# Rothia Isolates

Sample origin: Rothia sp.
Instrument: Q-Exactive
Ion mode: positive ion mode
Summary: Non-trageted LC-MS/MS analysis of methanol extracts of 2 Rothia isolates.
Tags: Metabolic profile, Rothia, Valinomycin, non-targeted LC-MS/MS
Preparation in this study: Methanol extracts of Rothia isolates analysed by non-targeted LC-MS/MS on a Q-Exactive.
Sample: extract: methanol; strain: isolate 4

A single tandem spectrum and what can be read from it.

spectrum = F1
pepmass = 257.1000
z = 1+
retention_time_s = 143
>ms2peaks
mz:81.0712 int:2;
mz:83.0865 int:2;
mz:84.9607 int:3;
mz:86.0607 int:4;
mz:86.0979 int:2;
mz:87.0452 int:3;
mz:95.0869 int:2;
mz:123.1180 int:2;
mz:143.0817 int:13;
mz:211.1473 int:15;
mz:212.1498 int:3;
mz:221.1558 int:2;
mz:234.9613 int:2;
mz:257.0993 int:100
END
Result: Small ions: 86.0607 C4H8NO+. No formula scored well. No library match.
